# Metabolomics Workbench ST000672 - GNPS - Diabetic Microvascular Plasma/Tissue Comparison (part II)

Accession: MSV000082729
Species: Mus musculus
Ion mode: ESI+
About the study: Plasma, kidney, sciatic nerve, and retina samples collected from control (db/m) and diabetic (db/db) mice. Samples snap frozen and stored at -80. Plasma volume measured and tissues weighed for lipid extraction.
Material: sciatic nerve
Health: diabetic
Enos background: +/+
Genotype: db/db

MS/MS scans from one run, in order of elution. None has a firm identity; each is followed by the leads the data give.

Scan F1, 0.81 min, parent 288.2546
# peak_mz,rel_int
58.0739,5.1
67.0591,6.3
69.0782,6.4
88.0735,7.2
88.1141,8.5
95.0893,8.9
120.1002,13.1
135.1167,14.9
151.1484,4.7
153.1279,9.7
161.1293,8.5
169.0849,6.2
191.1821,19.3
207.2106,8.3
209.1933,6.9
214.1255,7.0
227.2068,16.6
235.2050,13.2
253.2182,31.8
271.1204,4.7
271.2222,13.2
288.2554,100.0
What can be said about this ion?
Best ion formula, uncertain: C16H34NO3+. This scan alone may not settle the call.

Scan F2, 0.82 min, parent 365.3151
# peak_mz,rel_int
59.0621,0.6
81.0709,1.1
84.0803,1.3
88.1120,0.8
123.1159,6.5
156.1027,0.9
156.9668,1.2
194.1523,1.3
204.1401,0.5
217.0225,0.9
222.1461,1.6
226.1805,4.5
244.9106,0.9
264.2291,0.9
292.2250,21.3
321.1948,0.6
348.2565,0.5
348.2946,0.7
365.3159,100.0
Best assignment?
Best ion formula, uncertain: C22H41N2O2+. This spectrum alone may not be enough to confirm it.

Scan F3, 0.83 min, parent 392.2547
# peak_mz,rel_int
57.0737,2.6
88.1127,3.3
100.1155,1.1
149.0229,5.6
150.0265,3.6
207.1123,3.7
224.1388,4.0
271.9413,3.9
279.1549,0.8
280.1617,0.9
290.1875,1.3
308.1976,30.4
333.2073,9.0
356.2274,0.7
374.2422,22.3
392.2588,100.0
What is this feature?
Small ions: 88.1127 C5H14N+. Formula candidates: C21H34N3O4+, score 0.41. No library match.

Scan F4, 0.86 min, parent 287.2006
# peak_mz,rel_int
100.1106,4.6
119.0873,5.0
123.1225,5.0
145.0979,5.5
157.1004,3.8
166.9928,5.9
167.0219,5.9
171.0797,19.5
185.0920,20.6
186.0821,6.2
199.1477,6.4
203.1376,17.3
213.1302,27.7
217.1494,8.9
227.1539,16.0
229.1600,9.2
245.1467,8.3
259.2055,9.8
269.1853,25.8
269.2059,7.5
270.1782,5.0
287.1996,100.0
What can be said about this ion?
Best ion formula, uncertain: C19H27O2+. Another ion of the same compound would help confirm this.

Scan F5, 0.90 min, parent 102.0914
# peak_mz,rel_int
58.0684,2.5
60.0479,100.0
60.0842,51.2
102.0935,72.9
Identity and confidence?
Best ion formula, uncertain: C5H12NO+.

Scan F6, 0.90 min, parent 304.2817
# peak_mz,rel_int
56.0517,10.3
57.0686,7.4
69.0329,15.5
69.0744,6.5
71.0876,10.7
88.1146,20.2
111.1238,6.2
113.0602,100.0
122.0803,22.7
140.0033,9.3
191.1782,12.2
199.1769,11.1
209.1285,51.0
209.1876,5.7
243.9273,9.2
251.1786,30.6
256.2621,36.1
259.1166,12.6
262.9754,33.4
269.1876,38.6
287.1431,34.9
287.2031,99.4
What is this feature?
Best ion formula, uncertain: C17H38NO3+. This scan alone may not settle the call.

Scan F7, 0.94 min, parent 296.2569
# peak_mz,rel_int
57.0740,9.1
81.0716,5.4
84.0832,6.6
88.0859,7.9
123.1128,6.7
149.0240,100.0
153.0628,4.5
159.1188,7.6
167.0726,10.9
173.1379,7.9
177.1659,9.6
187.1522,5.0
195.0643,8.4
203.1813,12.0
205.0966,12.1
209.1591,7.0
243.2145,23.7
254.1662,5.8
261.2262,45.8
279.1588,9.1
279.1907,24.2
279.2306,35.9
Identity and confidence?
Best ion formula, uncertain: C18H34NO2+. Some main peaks are unassigned, so the spectrum may be mixed.

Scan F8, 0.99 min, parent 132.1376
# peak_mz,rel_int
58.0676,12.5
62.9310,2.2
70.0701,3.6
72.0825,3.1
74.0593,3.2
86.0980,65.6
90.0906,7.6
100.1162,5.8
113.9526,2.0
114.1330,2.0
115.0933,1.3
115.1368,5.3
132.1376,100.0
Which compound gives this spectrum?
Ion formula C7H18NO+; adduct and structure open. This scan alone may not settle the call.

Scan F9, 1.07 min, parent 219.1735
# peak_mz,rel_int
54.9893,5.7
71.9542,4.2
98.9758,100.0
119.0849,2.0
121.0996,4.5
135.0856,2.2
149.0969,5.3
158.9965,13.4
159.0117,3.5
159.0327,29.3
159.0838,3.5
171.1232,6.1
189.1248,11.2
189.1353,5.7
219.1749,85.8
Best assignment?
Best ion formula, uncertain: C15H23O+. This spectrum alone may not be enough to confirm it. Some main peaks are unassigned, so the spectrum may be mixed.

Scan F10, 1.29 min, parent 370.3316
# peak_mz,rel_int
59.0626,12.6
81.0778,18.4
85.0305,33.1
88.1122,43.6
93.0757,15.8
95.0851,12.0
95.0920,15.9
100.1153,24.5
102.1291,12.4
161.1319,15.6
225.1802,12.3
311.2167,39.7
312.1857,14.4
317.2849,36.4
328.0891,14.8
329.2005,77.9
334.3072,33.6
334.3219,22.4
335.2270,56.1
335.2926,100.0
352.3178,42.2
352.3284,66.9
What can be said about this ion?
Ion formula C22H44NO3+; adduct and structure open.

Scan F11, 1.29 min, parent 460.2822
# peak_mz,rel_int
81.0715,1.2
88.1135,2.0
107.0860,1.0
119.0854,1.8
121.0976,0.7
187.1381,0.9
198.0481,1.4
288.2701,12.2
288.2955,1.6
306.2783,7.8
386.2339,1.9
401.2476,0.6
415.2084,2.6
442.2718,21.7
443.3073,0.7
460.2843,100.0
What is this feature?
Losses from the precursor: H2O to 442.2718. Small ions: 119.0854 C9H11+. Formula candidates: C25H38N3O5+, score 0.10. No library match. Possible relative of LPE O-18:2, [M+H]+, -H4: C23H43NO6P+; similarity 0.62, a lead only.

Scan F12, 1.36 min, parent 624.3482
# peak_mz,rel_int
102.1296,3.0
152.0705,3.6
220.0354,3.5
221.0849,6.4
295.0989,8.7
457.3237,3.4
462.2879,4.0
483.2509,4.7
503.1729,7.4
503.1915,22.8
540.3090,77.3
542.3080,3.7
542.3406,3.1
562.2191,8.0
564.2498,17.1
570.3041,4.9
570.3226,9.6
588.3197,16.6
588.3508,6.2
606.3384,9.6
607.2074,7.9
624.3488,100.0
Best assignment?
Losses from the precursor: H2O to 606.3384. Formula candidates: C34H51NNaO8+, score 0.18. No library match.

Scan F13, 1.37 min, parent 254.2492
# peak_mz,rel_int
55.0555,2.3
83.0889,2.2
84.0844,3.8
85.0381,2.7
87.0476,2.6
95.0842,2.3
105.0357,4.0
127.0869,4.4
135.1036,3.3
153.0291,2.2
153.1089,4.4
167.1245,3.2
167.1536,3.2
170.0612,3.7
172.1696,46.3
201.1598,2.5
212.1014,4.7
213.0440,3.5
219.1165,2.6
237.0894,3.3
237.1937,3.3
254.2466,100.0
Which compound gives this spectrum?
Ion C16H32NO+, likely [M+H]+ of C16H31NO; structure open. This scan alone may not settle the call. Confidence 0.77.
Assigned peaks: 254.2466 precursor | 172.1696 C10H22NO+ (loss of C6H10)

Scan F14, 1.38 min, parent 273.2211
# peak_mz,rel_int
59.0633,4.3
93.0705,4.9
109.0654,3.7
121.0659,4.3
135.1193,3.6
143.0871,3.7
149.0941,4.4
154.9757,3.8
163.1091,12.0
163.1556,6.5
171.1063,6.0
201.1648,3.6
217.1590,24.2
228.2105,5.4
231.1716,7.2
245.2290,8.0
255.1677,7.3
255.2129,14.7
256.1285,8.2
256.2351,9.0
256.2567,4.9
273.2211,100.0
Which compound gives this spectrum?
Ion formula C19H29O+; adduct and structure open.

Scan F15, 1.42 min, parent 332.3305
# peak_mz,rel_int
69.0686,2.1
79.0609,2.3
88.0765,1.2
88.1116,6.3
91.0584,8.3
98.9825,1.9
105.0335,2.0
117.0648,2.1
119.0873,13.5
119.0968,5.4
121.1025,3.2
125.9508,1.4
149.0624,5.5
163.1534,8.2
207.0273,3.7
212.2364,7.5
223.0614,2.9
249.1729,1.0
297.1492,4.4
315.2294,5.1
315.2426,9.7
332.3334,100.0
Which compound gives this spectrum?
Best ion formula, uncertain: C23H42N+.

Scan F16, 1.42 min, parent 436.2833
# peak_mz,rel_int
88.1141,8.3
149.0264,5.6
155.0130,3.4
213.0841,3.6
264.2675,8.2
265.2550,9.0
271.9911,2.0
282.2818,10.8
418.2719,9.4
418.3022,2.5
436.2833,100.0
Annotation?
Ion formula C21H43NO6P+; adduct and structure open. This scan alone may not settle the call.

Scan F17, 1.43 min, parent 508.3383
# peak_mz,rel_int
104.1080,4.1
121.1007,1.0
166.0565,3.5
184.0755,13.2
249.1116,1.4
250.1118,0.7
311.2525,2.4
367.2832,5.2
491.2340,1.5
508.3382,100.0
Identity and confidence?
A weak lead: LPC 17:1, C25H50NO7P, [M+H]+. Confidence 0.53.
Assigned peaks: 508.3382 precursor | 367.2832 C22H39O4+ | 249.1116 C14H17O4+ | 184.0755 C12H10NO+ | 121.1007 C9H13+ | 104.1080 C5H14NO+

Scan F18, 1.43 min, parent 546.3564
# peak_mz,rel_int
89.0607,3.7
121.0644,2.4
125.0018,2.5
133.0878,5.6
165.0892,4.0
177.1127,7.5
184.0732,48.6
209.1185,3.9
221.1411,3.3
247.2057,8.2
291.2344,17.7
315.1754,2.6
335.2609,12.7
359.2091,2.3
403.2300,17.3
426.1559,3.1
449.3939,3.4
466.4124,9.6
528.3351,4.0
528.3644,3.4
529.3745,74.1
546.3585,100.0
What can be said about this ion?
Ion C28H53NO7P+, likely [M+H]+ of C28H52NO7P; structure open.

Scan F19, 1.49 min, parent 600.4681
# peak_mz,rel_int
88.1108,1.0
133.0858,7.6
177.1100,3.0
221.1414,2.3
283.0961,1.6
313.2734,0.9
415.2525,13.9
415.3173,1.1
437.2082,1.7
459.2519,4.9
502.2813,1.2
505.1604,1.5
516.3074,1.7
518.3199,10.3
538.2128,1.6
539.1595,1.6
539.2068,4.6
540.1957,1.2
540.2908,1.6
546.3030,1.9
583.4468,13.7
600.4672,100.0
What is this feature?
Ion formula C30H66NO10+; adduct and structure open. This scan alone may not settle the call.

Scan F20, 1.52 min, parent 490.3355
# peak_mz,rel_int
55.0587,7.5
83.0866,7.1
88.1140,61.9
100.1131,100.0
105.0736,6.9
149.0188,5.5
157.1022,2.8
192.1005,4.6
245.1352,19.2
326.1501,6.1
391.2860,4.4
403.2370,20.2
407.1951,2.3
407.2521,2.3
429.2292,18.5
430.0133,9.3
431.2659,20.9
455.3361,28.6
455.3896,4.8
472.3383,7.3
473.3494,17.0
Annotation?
Losses from the precursor: C3H9N to 431.2659. Small ions: 100.1131 C6H14N+, 83.0866 C6H11+. No formula scored well. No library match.

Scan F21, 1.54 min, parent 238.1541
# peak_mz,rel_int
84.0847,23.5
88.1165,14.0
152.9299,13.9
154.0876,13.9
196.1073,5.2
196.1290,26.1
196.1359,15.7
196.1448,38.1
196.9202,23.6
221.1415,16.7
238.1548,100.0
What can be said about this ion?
Losses from the precursor: C2H2O to 196.1448, C3H6 to 196.1073. No formula scored well. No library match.

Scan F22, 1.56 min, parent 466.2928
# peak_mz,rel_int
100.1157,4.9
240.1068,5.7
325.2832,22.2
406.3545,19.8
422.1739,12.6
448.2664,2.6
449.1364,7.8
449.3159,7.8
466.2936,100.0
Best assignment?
Ion formula C22H45NO7P+; adduct and structure open. This scan alone may not settle the call.
